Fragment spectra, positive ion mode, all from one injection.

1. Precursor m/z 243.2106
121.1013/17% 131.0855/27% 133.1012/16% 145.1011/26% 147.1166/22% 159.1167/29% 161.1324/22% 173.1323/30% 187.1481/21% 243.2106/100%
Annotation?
Low-mass fragments fit 173.1323 C13H17+, 159.1167 C12H15+, 131.0855 C10H11+. RT = 6.4 min

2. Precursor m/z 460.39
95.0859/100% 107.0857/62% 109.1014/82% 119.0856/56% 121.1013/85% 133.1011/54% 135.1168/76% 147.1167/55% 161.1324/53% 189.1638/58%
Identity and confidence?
Low-mass fragments fit 135.1168 C10H15+, 109.1014 C8H13+, 95.0859 C7H11+. RT = 6.5 min

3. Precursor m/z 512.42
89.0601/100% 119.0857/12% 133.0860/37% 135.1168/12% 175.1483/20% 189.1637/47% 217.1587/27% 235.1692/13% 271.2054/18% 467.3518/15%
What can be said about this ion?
Low-mass fragments fit 135.1168 C10H15+, 119.0857 C9H11+, 89.0601 C4H9O2+. Possible markers: 89.0601 (polyethylene glycol unit). RT = 6.6 min

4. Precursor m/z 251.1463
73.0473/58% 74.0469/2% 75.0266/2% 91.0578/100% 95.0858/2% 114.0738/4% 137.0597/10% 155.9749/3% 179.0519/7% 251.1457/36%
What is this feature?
Likely metal adduct ion. Estimated probability 0.86. RT = 6.7 min

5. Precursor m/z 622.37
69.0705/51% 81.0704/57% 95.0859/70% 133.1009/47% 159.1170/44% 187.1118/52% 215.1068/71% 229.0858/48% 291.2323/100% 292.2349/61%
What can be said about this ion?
Low-mass fragments fit 95.0859 C7H11+, 81.0704 C6H9+, 69.0705 C5H9+. RT = 6.7 min

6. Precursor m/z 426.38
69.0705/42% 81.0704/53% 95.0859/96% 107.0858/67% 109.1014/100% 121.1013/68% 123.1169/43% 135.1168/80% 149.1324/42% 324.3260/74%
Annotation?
Ion formula probably C30H49O+. The selected precursor is its M+1 isotope peak. Estimated probability 0.59. RT = 6.6 min

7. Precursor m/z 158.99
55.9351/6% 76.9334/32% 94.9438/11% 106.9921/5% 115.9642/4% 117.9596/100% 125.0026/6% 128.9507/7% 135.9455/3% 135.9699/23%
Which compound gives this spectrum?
Likely inorganic or metal-containing ion. Estimated probability 0.80. RT = 6.5 min

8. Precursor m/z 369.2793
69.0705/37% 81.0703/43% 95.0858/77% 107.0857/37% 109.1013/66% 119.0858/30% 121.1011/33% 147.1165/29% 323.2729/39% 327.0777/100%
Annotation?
Low-mass fragments fit 109.1013 C8H13+, 95.0858 C7H11+, 81.0703 C6H9+. RT = 6.4 min

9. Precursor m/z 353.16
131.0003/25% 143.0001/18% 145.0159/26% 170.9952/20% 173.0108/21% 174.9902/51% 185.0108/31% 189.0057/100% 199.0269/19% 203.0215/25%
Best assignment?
Unknown. RT = 6.3 min

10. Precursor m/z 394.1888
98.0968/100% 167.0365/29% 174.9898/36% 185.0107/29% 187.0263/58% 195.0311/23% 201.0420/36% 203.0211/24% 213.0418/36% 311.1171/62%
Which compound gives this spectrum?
Low-mass fragments fit 98.0968 C6H12N+. RT = 6.4 min

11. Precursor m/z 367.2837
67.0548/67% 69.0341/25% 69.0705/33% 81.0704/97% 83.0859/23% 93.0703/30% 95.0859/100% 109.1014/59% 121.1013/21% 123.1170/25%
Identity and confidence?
Low-mass fragments fit 95.0859 C7H11+, 81.0704 C6H9+, 67.0548 C5H7+. RT = 6.7 min

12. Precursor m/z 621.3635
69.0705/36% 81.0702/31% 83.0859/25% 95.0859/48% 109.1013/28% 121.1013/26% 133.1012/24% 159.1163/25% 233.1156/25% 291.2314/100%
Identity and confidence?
Low-mass fragments fit 95.0859 C7H11+, 81.0702 C6H9+, 69.0705 C5H9+. RT = 6.5 min

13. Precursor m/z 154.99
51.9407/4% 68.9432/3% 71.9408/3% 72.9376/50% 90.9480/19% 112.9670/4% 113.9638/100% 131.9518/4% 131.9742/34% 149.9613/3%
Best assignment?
Likely inorganic or metal-containing ion. Estimated probability 0.80. RT = 6.5 min

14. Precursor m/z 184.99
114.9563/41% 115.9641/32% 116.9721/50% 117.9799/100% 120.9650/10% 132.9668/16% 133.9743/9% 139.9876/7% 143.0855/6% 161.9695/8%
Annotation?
Likely inorganic or metal-containing ion. Estimated probability 0.80. RT = 6.5 min

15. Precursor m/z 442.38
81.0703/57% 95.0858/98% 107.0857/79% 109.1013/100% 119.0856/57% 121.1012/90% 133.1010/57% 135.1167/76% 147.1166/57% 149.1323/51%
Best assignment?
Low-mass fragments fit 109.1013 C8H13+, 107.0857 C8H11+, 95.0858 C7H11+. RT = 6.5 min

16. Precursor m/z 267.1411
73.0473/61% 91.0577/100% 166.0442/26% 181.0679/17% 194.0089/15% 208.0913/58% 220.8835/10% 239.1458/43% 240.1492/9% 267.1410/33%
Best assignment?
No annotation. RT = 6.4 min

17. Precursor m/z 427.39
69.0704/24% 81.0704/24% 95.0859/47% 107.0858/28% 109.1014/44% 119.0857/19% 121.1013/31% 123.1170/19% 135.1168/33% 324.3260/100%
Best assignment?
Low-mass fragments fit 135.1168 C10H15+, 109.1014 C8H13+, 95.0859 C7H11+. RT = 6.6 min

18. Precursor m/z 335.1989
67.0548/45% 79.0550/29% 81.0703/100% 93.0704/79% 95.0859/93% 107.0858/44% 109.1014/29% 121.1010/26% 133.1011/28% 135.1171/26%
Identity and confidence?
Low-mass fragments fit 95.0859 C7H11+, 93.0704 C7H9+, 81.0703 C6H9+. RT = 6.3 min

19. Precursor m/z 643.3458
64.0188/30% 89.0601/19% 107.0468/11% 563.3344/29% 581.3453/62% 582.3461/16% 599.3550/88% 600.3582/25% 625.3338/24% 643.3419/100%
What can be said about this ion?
Low-mass fragments fit 89.0601 C4H9O2+, 64.0188 C4H2N+. Possible markers: 89.0601 (polyethylene glycol unit). RT = 6.6 min

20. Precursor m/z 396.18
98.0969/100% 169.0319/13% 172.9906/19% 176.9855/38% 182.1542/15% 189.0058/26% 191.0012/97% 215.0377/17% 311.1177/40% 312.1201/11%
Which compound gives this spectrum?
Low-mass fragments fit 98.0969 C6H12N+. RT = 6.3 min

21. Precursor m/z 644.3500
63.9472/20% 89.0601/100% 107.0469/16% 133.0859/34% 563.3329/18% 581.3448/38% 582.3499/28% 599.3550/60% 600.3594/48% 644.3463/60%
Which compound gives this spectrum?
Likely formula C34H52O10 ([M+Na]+, ion C34H52NaO10+). The selected precursor is its M+1 isotope peak. Estimated probability 0.88. RT = 6.6 min

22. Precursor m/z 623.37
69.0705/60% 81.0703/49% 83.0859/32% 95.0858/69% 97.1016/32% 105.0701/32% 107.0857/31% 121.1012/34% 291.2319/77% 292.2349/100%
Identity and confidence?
Low-mass fragments fit 95.0858 C7H11+, 81.0703 C6H9+, 69.0705 C5H9+. RT = 6.6 min

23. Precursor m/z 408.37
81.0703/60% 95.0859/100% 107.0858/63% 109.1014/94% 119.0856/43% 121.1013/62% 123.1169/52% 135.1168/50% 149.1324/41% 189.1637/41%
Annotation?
Ion formula C30H47+; adduct and structure open. The selected precursor is its M+1 isotope peak. Estimated probability 0.93. RT = 6.7 min

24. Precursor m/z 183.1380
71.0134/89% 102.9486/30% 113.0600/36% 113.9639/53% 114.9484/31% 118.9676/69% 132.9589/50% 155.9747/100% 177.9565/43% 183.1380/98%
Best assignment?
Low-mass fragments fit 113.0600 C6H9O2+, 71.0134 C3H3O2+. RT = 6.3 min

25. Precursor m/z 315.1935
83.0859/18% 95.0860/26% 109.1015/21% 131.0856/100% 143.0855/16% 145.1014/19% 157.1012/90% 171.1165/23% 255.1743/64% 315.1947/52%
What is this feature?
Low-mass fragments fit 171.1165 C13H15+, 131.0856 C10H11+, 95.0860 C7H11+. RT = 6.6 min

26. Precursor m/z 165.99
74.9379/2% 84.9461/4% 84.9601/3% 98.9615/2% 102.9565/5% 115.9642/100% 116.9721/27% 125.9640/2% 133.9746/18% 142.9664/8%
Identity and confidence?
Likely inorganic or metal-containing ion. Estimated probability 0.80. RT = 6.4 min

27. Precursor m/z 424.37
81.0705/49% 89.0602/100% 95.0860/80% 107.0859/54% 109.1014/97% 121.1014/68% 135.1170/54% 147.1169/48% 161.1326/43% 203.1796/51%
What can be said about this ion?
Low-mass fragments fit 109.1014 C8H13+, 95.0860 C7H11+, 89.0602 C4H9O2+. Possible markers: 89.0602 (polyethylene glycol unit). RT = 6.6 min

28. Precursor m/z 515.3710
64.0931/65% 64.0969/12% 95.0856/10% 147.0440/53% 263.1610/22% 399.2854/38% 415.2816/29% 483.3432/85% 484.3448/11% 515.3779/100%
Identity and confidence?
Low-mass fragments fit 95.0856 C7H11+. RT = 6.4 min

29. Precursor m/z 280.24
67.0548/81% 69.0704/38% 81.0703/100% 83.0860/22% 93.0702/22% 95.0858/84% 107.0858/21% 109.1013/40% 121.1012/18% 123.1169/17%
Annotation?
Low-mass fragments fit 95.0858 C7H11+, 81.0703 C6H9+, 67.0548 C5H7+. RT = 6.4 min

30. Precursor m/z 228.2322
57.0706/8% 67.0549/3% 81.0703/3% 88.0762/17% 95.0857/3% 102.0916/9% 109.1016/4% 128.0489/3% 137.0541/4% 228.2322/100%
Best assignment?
Low-mass fragments fit 102.0916 C5H12NO+, 88.0762 C4H10NO+. RT = 6.3 min

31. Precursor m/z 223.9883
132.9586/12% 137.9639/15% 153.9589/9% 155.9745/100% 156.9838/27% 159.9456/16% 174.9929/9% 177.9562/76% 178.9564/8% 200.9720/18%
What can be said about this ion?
Likely inorganic or metal-containing ion. Estimated probability 0.80. RT = 6.4 min

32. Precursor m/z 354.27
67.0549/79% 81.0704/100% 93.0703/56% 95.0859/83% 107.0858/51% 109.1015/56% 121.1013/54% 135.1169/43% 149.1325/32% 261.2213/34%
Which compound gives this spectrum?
Low-mass fragments fit 95.0859 C7H11+, 81.0704 C6H9+, 67.0549 C5H7+. RT = 6.5 min

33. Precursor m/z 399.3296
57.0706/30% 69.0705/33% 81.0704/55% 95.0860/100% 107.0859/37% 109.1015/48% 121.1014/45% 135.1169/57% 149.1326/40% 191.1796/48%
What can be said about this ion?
Low-mass fragments fit 135.1169 C10H15+, 95.0860 C7H11+, 81.0704 C6H9+. RT = 6.3 min

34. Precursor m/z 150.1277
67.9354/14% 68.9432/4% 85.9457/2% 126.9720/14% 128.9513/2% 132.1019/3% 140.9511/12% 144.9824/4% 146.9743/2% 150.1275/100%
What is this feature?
Unassigned. RT = 6.4 min

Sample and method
Species: Euphorbiaceae
Instrument: Q-Exactive Plus
Preparation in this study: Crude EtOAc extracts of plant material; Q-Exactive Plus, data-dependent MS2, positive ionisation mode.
Material: plant crude extract
Method: Q-Exactive Plus, ddMS2, positive mode
Extract: ethyl acetate
Setting: New Caledonia
Title: New Caledonian Euphorbiaceae part1
